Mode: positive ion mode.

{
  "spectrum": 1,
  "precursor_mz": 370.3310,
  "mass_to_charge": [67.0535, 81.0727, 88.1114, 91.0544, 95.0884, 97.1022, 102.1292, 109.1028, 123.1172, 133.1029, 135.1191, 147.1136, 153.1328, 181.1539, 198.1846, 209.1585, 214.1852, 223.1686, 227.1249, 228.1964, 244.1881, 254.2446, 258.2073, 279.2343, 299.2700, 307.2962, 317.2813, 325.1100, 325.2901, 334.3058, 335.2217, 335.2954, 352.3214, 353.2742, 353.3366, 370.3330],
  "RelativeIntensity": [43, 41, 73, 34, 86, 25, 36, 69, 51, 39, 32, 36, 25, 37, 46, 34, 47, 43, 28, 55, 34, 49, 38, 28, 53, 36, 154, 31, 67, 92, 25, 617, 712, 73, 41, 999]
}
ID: Precursor loses H2O to 352.3214, H2O + NH3 to 335.2954. C22H44NO3+; most likely C22H43NO3 as [M+H]+. No structure assigned. Retention time: 84 s.

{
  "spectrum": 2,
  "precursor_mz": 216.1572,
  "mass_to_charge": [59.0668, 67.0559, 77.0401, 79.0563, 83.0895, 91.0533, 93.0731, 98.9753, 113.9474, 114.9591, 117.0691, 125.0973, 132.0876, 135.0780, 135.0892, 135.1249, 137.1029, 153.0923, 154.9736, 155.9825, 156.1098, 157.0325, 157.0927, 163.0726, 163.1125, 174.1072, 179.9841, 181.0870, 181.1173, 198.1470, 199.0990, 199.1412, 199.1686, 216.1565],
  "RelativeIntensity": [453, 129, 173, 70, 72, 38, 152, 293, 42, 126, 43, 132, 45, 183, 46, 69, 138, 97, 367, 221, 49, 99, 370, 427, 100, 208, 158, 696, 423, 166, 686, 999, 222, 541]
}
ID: Precursor loses H2O to 198.1470. No formula scored well. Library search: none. Retention time: 137 s.

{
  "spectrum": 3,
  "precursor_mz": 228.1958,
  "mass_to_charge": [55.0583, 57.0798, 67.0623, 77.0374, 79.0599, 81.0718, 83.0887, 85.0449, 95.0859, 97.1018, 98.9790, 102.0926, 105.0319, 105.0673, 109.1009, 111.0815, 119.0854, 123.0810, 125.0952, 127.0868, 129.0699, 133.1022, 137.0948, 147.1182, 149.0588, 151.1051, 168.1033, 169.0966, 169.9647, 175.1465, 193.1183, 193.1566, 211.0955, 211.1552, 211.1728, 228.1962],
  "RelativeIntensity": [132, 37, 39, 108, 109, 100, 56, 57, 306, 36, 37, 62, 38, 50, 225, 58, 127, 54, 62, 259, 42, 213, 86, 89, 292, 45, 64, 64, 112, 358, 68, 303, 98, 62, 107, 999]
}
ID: The ion is C13H26NO2+. A better scan would help confirm this. Retention time: 145 s.

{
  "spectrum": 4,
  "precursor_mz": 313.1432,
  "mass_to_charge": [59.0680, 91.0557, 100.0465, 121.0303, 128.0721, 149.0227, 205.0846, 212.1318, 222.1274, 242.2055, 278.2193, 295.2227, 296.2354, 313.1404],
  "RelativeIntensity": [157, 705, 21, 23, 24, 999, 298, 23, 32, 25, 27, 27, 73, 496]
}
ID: [M+H]+ of C19H20O4; probably Benzyl butyl phthalate, CCCCOC(=O)c1ccccc1C(=O)OCc1ccccc1 or a near isomer. A better scan would help confirm this. Retention time: 145 s.
Chance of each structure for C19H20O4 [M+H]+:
Benzyl butyl phthalate, CCCCOC(=O)c1ccccc1C(=O)OCc1ccccc1: 0.75
other: 0.25

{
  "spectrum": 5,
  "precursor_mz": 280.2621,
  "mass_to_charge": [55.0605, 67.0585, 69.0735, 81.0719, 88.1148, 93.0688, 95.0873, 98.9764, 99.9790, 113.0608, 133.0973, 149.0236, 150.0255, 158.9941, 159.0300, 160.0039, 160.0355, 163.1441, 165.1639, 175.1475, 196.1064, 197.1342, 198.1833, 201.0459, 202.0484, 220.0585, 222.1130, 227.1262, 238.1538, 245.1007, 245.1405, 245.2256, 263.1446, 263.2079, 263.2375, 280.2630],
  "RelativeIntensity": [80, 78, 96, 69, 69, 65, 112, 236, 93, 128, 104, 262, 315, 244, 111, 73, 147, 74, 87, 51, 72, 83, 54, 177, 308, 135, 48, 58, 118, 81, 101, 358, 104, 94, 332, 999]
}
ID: Precursor loses NH3 to 263.2375, H2O + NH3 to 245.2256. Ion formula probably C18H34NO+. Retention time: 137 s.

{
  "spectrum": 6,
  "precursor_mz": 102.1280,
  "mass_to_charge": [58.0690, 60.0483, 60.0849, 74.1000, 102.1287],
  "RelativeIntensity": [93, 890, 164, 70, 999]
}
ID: Ion formula probably C6H16N+. Retention time: 65 s.

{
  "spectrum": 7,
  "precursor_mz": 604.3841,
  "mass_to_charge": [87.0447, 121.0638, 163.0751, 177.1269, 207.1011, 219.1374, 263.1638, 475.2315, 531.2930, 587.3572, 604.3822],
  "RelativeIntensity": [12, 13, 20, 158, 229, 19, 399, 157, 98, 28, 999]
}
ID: [M+NH4]+ of C34H50O8, probably Cc1cc(CCC(=O)OCCOCCOCCOC(=O)CCc2cc(C)c(O)c(C(C)(C)C)c2)cc(C(C)(C)C)c1O. Likely class: Benzene and substituted derivatives. Retention time: 64 s.
Chance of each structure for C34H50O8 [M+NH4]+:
Cc1cc(CCC(=O)OCCOCCOCCOC(=O)CCc2cc(C)c(O)c(C(C)(C)C)c2)cc(C(C)(C)C)c1O: 0.81
Cc1cc(O)c(C(C)(C)C)cc1CCC(=O)OCCOCCOCCOC(=O)CCc1cc(C(C)(C)C)c(O)cc1C: 0.05
other: 0.14

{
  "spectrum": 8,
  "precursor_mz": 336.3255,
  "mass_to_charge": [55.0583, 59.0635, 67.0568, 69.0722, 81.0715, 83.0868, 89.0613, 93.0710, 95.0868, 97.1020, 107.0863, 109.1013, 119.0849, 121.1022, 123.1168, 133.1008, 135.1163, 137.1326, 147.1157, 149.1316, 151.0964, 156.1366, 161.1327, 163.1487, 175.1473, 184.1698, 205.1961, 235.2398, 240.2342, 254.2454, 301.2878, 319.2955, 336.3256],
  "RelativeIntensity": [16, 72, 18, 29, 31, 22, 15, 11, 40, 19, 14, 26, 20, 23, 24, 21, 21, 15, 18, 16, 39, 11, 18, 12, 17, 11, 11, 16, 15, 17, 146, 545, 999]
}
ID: Precursor loses H2O + NH3 to 301.2878. The ion is C22H42NO+. A better scan would help confirm this. Retention time: 114 s.

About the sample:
Organism or sample type: Homo sapiens
This injection: material: cultured cells; strain: GSC 8-11; genotype: ACADM knockdown (shACADM6)
Data set: Metabolomics Workbench ST000819 - GNPS - Looking for changes in lipid levels with knock out of ACADM (shACADM) (part II)
Tags: Metabolomics Workbench, ST000819, MS analysis
Repository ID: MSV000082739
